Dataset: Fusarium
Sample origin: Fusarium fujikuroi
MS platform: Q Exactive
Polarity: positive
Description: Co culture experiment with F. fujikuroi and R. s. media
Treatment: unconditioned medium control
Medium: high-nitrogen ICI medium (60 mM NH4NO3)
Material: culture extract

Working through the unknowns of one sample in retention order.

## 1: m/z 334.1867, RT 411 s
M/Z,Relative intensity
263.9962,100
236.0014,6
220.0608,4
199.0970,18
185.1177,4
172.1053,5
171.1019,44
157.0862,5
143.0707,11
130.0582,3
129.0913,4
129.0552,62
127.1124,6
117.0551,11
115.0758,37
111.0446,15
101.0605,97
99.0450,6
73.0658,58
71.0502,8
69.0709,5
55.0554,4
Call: By mass alone: 129.0552 C6H9O3+, 127.1124 C8H15O+, 117.0551 C5H9O3+, 111.0446 C6H7O2+, 101.0605 C5H9O2+, 99.0450 C5H7O2+, 73.0658 C4H9O+, 71.0502 C4H7O+. No confident formula. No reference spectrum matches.

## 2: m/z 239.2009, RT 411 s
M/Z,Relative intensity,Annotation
221.1902,12,C15H25O+ (H2O lost)
204.1832,12,
203.1799,63,C15H23+ (2 H2O lost)
178.0325,8,
161.1326,24,C12H17+ (C3H10O2 lost)
153.0185,5,
149.1328,7,C11H17+ (C4H10O2 lost)
147.1171,9,
143.1070,6,C8H15O2+ (C7H12 lost)
136.1206,12,
135.1174,100,C10H15+ (C5H12O2 lost)
133.1016,22,
127.1123,6,C8H15O+ (C7H12O lost)
123.1173,28,C9H15+ (C6H12O2 lost)
121.1016,5,C9H13+ (C6H14O2 lost)
119.0859,18,C9H11+ (C6H16O2 lost)
109.1017,10,C8H13+ (C7H14O2 lost)
107.0862,8,C8H11+ (C7H16O2 lost)
99.0812,11,C6H11O+ (C9H16O lost)
95.0863,13,C7H11+ (C8H16O2 lost)
83.0864,4,C6H11+ (C9H16O2 lost)
71.0502,5,C4H7O+ (C11H20O lost)
Call: Ion C15H27O2+, likely [M+H]+ of C15H26O2; structure open. (p = 0.75).
Possible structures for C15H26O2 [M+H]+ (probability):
- Bisabolol oxide A, CC1=CCC(C2(C)CCC(O)C(C)(C)O2)CC1: 22%
- Bisabolol oxide B, CC1=CCC(C2(C)CCC(C(C)(C)O)O2)CC1: 7%
- Armillariol A, CC1=CCC(C(C)=CCC(O)C(C)(C)O)CC1: 5%
- none of these: 66%

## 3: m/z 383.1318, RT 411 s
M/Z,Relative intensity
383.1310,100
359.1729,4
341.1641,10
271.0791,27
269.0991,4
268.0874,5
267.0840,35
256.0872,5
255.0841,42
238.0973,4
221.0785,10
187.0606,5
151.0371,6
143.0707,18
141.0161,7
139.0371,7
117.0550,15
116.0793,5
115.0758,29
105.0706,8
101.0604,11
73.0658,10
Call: By mass alone: 117.0550 C5H9O3+, 105.0706 C8H9+, 101.0604 C5H9O2+, 73.0658 C4H9O+. Candidate ion formulas, none certain: C16H24NaO9+, score 0.19. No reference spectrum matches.
